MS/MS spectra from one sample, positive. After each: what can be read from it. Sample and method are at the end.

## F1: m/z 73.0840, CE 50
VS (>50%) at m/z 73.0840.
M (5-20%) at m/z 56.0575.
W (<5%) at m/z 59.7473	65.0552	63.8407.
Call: Ion formula C4H10N+; adduct and structure open. The selected precursor is its M+1 isotope peak. It comes off at 876 s.

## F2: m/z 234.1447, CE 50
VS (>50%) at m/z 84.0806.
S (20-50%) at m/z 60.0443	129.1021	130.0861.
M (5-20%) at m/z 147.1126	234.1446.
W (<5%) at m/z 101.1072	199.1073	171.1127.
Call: Likely Seryl-lysine, NCCCCC(NC(=O)C(N)CO)C(=O)O or a close isomer (C9H19N3O4, [M+H]+). It comes off at 878 s.
Peaks: 234.1446 C9H20N3O4+ precursor; 147.1126 C6H15N2O2+; 130.0861 C6H12NO2+; 129.1021 C6H13N2O+; 84.0806 C5H10N+; 60.0443 C2H6NO+
Ranked candidates for C9H19N3O4 [M+H]+: Seryl-lysine, NCCCCC(NC(=O)C(N)CO)C(=O)O 0.78; not listed 0.22

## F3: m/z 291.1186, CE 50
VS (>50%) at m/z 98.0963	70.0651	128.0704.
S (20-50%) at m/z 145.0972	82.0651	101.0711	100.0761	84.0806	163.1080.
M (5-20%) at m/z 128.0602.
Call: Tentative formulas, best first: C11H19N2O7+ (87% of fragment height). Top candidate: [M+H]+ of C11H18N2O7. Assuming C11H19N2O7+: main product ions: 163.1080 C6H15N2O3+, 145.0972 C6H13N2O2+, 128.0704 C6H10NO2+, 101.0711 C4H9N2O+, 100.0761 C5H10NO+, 98.0963 C6H12N+, 84.0806 C5H10N+, 82.0651 C5H8N+, 70.0651 C4H8N+. The spectrum may be mixed. It comes off at 879 s.

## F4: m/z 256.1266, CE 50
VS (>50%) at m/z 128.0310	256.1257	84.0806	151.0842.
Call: Likely Seryl-lysine, NCCCCC(NC(=O)C(N)CO)C(=O)O or a close isomer (C9H19N3O4, [M+Na]+). Likely class: Carboxylic acids and derivatives. Another ion of the same compound would help confirm this. It comes off at 881 s.
Peaks: 256.1257 C9H19N3NaO4+ precursor; 151.0842 C6H12N2NaO+; 128.0310 C3H7NNaO3+; 84.0806 C5H10N+

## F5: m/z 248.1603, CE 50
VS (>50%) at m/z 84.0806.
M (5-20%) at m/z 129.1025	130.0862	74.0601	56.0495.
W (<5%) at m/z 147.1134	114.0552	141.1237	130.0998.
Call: Likely Thr-Lys, CC(O)C(N)C(=O)NC(CCCCN)C(=O)O or a close isomer (C10H21N3O4, [M+H]+). Likely class: Carboxylic acids and derivatives. It comes off at 884 s.
Peaks: 130.0862 C6H12NO2+; 129.1025 C6H13N2O+; 84.0806 C5H10N+; 74.0601 C3H8NO+; 56.0495 C3H6N+
Ranked candidates for C10H21N3O4 [M+H]+: Thr-Lys, CC(O)C(N)C(=O)NC(CCCCN)C(=O)O 0.72; not listed 0.28

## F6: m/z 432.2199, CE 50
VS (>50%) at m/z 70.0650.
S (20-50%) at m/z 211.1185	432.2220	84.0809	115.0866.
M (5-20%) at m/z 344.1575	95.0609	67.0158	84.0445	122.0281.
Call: Tentative composition C16H30N7O7+. It comes off at 884 s.
Peaks: 432.2220 C16H30N7O7+ precursor; 211.1185 C9H15N4O2+; 115.0866 C5H11N2O+; 95.0609 C5H7N2+; 84.0809 C5H10N+; 84.0445 C4H6NO+; 70.0650 C4H8N+

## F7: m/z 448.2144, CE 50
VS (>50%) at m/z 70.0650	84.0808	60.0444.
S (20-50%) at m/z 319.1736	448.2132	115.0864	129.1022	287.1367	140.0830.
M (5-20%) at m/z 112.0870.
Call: Tentative composition C16H30N7O8+. It comes off at 884 s.
Peaks: 448.2132 C16H30N7O8+ precursor; 129.1022 C6H13N2O+; 115.0864 C5H11N2O+; 112.0870 C5H10N3+; 84.0808 C5H10N+; 70.0650 C4H8N+; 60.0444 C2H6NO+

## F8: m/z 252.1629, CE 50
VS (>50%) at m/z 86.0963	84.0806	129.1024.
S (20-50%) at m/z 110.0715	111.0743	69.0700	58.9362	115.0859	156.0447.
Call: By mass alone: 86.0963 C5H12N+. Possible markers: 86.0963 (leucine or isoleucine immonium). It comes off at 888 s.

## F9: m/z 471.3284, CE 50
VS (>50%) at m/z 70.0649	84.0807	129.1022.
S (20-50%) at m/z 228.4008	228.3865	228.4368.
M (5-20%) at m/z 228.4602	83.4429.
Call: Ion formula C22H43N6O5+; adduct and structure open. Likely class: Polypeptides. It comes off at 888 s.
Peaks: 129.1022 C6H13N2O+; 84.0807 C5H10N+; 70.0649 C4H8N+

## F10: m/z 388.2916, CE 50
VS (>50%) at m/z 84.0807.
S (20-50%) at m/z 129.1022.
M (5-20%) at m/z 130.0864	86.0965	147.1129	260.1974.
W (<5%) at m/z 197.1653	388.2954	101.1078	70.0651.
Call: Likely formula C18H37N5O4 ([M+H]+, ion C18H38N5O4+). It comes off at 889 s.
Peaks: 388.2954 C18H38N5O4+ precursor; 260.1974 C12H26N3O3+; 197.1653 C11H21N2O+; 147.1129 C6H15N2O2+; 130.0864 C6H12NO2+; 129.1022 C6H13N2O+; 86.0965 C5H12N+; 84.0807 C5H10N+
Ranked candidates for C18H37N5O4 [M+H]+: lysylleucyllysine, CC(C)CC(NC(=O)C(N)CCCCN)C(=O)NC(CCCCN)C(=O)O 0.13; leucyllysyllysine, CC(C)CC(N)C(=O)NC(CCCCN)C(=O)NC(CCCCN)C(=O)O 0.04; lysylisoleucyllysine, CCC(C)C(NC(=O)C(N)CCCCN)C(=O)NC(CCCCN)C(=O)O 0.04; not listed 0.79

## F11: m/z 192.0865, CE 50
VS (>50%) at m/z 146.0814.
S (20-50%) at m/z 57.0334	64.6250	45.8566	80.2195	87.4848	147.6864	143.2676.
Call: Ion formula C7H14NO5+; adduct and structure open. Some main peaks are unassigned, so the spectrum may be mixed. It comes off at 889 s.

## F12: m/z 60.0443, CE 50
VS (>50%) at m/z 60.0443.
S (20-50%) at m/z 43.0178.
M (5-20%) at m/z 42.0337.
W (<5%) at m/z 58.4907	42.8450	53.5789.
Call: Ion formula C2H6NO+; adduct and structure open. Likely class: Carboximidic acids and derivatives. Possibly formed in the source. It comes off at 891 s.
Peaks: 60.0443 C2H6NO+ precursor; 43.0178 C2H3O+; 42.0337 C2H4N+

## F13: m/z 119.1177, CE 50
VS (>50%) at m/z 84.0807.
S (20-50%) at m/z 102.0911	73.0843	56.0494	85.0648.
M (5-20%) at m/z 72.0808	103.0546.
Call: Likely formula C5H14N2O ([M+H]+, ion C5H15N2O+). It comes off at 894 s.
Peaks: 102.0911 C5H12NO+; 84.0807 C5H10N+; 72.0808 C4H10N+; 56.0494 C3H6N+
Ranked candidates for C5H14N2O [M+H]+: 3-Hydroxycadaverine, NCCC(O)CCN 0.10; 1,4-diaminopentan-3-ol, CC(N)C(O)CCN 0.04; not listed 0.86

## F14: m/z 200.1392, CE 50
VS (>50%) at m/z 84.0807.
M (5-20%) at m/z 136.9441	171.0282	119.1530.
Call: Tentative composition C9H18N3O2+. It comes off at 896 s.
Peaks: 84.0807 C5H10N+

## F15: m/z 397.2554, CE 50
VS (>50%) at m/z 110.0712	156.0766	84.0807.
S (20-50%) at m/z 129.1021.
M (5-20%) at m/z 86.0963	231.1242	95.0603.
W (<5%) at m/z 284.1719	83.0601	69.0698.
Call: Tentatively CC(C)CC(NC(=O)C(Cc1cnc[nH]1)NC(=O)C(N)CCCCN)C(=O)O or a related isomer (C18H32N6O4, [M+H]+). Likely class: Polypeptides. It comes off at 900 s.
Peaks: 284.1719 C12H22N5O3+; 156.0766 C6H10N3O2+; 129.1021 C6H13N2O+; 110.0712 C5H8N3+; 95.0603 C5H7N2+; 86.0963 C5H12N+; 84.0807 C5H10N+; 83.0601 C4H7N2+

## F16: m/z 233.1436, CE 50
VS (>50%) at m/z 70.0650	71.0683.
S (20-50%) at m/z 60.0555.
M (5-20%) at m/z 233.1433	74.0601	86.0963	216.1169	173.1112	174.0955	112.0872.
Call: Tentatively Arginylglycine, N=C(N)NCCCC(N)C(=O)NCC(=O)O or a related isomer (C8H17N5O3, [M+H]+). Likely class: Carboxylic acids and derivatives. The selected precursor is its M+1 isotope peak. It comes off at 901 s.

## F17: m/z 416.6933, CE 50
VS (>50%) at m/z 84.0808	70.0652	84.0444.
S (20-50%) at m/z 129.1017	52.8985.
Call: By mass alone: 129.1017 C6H13N2O+, 84.0808 C5H10N+, 84.0444 C4H6NO+, 70.0652 C4H8N+. Possible markers: 84.0808 (lysine or pipecolate immonium), 84.0444 (glutamate or glutamine fragment), 70.0652 (proline immonium). It comes off at 901 s.

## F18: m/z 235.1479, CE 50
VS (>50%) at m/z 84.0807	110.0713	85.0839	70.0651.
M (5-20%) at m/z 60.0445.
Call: Likely formula C9H19N3O4 ([M+H]+, ion C9H20N3O4+). Likely class: Carboxylic acids and derivatives. The selected precursor is its M+1 isotope peak. It comes off at 902 s.

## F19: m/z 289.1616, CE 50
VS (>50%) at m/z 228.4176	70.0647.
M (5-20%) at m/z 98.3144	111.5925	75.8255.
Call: Ion formula C10H21N6O4+; adduct and structure open. A better scan would help confirm this. Some main peaks are unassigned, so the spectrum may be mixed. It comes off at 902 s.

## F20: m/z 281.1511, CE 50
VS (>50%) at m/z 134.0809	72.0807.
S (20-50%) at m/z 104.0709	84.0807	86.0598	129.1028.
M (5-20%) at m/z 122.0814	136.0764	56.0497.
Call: By mass alone: 134.0809 C5H12NO3+, 122.0814 C4H12NO3+, 104.0709 C4H10NO2+, 86.0598 C4H8NO+, 84.0807 C5H10N+, 72.0807 C4H10N+, 56.0497 C3H6N+. Possible markers: 84.0807 (lysine or pipecolate immonium). It comes off at 904 s.

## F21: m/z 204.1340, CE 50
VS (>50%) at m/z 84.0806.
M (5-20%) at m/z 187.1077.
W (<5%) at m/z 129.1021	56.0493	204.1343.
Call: Tentatively lysylglycine, NCCCCC(N)C(=O)NCC(=O)O or a related isomer (C8H17N3O3, [M+H]+). Likely class: Carboxylic acids and derivatives. It comes off at 907 s.
Peaks: 204.1343 C8H18N3O3+ precursor; 187.1077 C8H15N2O3+; 84.0806 C5H10N+
Ranked candidates for C8H17N3O3 [M+H]+: lysylglycine, NCCCCC(N)C(=O)NCC(=O)O 0.67; not listed 0.33

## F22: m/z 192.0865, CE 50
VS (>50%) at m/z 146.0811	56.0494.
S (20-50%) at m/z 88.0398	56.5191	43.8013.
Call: Likely formula C7H13NO5 ([M+H]+, ion C7H14NO5+). Likely class: Carboxylic acids and derivatives. It comes off at 907 s.
Peaks: 146.0811 C6H12NO3+; 88.0398 C3H6NO2+; 56.0494 C3H6N+

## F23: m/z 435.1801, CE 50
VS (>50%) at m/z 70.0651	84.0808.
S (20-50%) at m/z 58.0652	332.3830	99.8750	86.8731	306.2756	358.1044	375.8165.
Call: By mass alone: 84.0808 C5H10N+, 70.0651 C4H8N+, 58.0652 C3H8N+. Possible markers: 84.0808 (lysine or pipecolate immonium), 70.0651 (proline immonium). The spectrum may be mixed. It comes off at 907 s.

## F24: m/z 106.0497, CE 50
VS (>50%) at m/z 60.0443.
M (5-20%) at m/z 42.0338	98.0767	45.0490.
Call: Likely formula C3H7NO3 ([M+H]+, ion C3H8NO3+). Likely class: Carboxylic acids and derivatives. It comes off at 908 s.
Peaks: 60.0443 C2H6NO+; 42.0338 C2H4N+
Ranked candidates for C3H7NO3 [M+H]+: SERINE, NC(CO)C(=O)O 0.37; not listed 0.63

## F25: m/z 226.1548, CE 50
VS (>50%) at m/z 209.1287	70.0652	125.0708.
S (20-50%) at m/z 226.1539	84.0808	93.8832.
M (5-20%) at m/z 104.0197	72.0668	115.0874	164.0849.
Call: Likely formula C11H19N3O2 ([M+H]+, ion C11H20N3O2+). The spectrum may be mixed. It comes off at 909 s.
Peaks: 226.1539 C11H20N3O2+ precursor; 209.1287 C11H17N2O2+; 125.0708 C6H9N2O+; 115.0874 C5H11N2O+; 84.0808 C5H10N+; 70.0652 C4H8N+
Ranked candidates for C11H19N3O2 [M+H]+: NCCCCC1NC(=O)C2CCCN2C1=O 0.30; not listed 0.70

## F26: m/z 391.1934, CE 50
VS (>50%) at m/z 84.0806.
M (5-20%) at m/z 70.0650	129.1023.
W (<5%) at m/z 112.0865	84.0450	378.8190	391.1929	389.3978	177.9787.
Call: Tentative composition C14H27N6O7+. The spectrum may be mixed. It comes off at 909 s.
Peaks: 391.1929 C14H27N6O7+ precursor; 129.1023 C6H13N2O+; 84.0806 C5H10N+; 70.0650 C4H8N+

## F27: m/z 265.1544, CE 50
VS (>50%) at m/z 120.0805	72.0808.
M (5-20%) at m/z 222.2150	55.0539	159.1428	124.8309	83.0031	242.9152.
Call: Likely Phenylalanylvaline, CC(C)C(NC(=O)C(N)Cc1ccccc1)C(=O)O or a close isomer (C14H20N2O3, [M+H]+). Likely class: Carboxylic acids and derivatives. It comes off at 912 s.
Peaks: 120.0805 C8H10N+; 72.0808 C4H10N+; 55.0539 C4H7+
Ranked candidates for C14H20N2O3 [M+H]+: Phenylalanylvaline, CC(C)C(NC(=O)C(N)Cc1ccccc1)C(=O)O 0.75; not listed 0.25

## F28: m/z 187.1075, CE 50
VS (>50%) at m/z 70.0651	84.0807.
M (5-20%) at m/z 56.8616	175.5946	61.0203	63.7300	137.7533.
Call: Ion formula C8H15N2O3+; adduct and structure open. Possibly formed in the source. It comes off at 915 s.
Peaks: 84.0807 C5H10N+; 70.0651 C4H8N+

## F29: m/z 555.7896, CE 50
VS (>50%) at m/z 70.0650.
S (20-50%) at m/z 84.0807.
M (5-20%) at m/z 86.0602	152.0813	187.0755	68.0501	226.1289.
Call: By mass alone: 152.0813 C7H10N3O+, 86.0602 C4H8NO+, 84.0807 C5H10N+, 70.0650 C4H8N+. Possible markers: 84.0807 (lysine or pipecolate immonium), 70.0650 (proline immonium). The spectrum may be mixed. It comes off at 917 s.

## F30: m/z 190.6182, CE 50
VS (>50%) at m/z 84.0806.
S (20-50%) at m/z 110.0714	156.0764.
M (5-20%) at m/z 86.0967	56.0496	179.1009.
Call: No confident match or formula. It comes off at 918 s.

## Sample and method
Mass spectrometer: Thermo Orbitrap Exploris 240
Run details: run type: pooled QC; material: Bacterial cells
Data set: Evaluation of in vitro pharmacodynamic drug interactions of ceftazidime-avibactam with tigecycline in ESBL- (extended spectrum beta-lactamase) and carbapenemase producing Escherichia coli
